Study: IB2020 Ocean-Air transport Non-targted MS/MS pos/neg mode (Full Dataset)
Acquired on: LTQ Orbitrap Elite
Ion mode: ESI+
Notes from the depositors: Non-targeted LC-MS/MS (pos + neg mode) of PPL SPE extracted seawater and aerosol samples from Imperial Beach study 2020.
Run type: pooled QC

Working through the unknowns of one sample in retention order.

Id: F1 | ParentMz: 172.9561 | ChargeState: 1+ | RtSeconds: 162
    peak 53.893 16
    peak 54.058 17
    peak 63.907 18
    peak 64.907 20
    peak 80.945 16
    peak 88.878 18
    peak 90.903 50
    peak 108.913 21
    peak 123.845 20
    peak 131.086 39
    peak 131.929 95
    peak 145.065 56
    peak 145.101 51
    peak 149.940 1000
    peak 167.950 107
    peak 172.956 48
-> Likely inorganic or metal-containing ion.

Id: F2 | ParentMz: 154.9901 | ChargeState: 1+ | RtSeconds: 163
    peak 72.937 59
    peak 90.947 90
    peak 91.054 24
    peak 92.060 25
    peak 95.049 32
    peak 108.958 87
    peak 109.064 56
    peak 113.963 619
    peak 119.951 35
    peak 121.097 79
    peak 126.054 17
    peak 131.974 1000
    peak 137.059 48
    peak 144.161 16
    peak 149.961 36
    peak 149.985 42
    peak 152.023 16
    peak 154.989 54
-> Likely inorganic or metal-containing ion.

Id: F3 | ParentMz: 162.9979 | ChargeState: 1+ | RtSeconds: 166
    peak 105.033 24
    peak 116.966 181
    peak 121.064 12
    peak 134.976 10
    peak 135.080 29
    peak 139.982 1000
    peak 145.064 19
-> Likely inorganic or metal-containing ion.

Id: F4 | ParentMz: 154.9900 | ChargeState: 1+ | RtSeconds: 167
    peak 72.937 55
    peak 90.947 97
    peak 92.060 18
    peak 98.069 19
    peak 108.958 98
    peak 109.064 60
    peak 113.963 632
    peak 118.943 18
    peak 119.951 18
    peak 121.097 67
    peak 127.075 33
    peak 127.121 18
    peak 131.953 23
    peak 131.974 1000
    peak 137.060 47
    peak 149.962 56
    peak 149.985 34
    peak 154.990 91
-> Likely inorganic or metal-containing ion.

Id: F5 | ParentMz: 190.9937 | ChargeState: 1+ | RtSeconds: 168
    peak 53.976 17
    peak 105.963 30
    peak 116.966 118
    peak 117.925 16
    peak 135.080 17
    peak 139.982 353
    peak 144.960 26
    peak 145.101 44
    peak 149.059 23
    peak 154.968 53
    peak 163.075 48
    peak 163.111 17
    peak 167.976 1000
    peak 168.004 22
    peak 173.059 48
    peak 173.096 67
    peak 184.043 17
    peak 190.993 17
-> Likely inorganic or metal-containing ion.

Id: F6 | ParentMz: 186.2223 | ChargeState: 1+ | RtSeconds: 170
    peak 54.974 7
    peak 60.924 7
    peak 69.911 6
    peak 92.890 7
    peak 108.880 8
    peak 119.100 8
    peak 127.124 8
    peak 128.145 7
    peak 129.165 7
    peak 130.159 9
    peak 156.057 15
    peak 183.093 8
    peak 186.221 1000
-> The ion is C12H28N+. A better scan would help confirm this.

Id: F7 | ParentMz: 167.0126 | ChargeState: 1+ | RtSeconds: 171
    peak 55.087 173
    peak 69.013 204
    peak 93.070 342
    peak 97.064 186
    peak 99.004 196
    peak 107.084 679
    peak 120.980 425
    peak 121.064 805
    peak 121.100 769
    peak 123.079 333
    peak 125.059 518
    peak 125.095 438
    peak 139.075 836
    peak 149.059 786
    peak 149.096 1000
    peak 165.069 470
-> Likely inorganic or metal-containing ion. A better scan would help confirm this.

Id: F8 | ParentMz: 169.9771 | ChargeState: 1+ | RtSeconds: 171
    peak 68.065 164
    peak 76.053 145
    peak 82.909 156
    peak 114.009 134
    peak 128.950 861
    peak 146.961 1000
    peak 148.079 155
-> Likely inorganic or metal-containing ion. A better scan would help confirm this.

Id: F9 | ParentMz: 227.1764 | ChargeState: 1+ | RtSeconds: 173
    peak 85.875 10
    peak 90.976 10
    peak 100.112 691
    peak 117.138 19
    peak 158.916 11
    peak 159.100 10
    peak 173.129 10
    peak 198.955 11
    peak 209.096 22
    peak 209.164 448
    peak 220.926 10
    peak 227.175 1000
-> Tentatively 1,8-diazacyclotetradecane-2,7-dione, O=C1CCCCC(=O)NCCCCCCN1 (C12H22N2O2, [M+H]+).
Peak formulas, by exact mass: m/z 100.112 C6H14N+; m/z 209.164 C12H21N2O+ loss of H2O; m/z 227.175 C12H23N2O2+ precursor
Structure candidates for C12H22N2O2 [M+H]+, most likely first: 1,8-diazacyclotetradecane-2,7-dione, O=C1CCCCC(=O)NCCCCCCN1, p=0.64; not listed, p=0.36

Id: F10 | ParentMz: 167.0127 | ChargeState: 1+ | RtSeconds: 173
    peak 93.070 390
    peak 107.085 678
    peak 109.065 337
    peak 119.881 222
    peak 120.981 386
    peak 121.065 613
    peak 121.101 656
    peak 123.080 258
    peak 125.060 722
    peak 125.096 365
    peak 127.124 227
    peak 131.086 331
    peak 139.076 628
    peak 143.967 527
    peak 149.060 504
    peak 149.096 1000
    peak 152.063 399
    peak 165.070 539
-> Likely inorganic or metal-containing ion. A better scan would help confirm this.

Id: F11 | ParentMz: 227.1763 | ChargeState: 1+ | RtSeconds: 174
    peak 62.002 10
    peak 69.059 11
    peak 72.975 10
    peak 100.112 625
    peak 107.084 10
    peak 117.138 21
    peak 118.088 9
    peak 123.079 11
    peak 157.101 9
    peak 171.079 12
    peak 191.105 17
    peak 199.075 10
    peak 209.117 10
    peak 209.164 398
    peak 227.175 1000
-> Tentatively 1,8-diazacyclotetradecane-2,7-dione, O=C1CCCCC(=O)NCCCCCCN1 (C12H22N2O2, [M+H]+).
Peak formulas, by exact mass: m/z 100.112 C6H14N+; m/z 209.164 C12H21N2O+ loss of H2O; m/z 227.175 C12H23N2O2+ precursor
Structure candidates for C12H22N2O2 [M+H]+, most likely first: 1,8-diazacyclotetradecane-2,7-dione, O=C1CCCCC(=O)NCCCCCCN1, p=0.63; not listed, p=0.37

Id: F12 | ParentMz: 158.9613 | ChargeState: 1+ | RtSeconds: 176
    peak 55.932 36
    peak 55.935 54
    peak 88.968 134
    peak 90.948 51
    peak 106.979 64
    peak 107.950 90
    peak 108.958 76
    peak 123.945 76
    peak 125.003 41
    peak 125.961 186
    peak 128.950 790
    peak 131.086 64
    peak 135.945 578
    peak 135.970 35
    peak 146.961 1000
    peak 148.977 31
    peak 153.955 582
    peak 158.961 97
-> Likely inorganic or metal-containing ion.

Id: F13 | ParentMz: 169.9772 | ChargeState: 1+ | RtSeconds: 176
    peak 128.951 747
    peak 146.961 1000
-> Likely inorganic or metal-containing ion. A better scan would help confirm this.

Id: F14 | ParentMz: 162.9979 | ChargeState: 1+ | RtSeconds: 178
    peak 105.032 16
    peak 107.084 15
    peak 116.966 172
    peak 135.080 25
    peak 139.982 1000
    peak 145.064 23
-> Likely inorganic or metal-containing ion.

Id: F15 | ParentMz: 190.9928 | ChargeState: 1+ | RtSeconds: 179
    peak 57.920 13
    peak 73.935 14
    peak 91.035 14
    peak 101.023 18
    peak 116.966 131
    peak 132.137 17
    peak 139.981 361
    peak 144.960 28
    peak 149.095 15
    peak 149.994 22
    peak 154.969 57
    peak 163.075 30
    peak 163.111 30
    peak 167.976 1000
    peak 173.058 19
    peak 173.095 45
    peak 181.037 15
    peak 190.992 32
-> Likely inorganic or metal-containing ion.
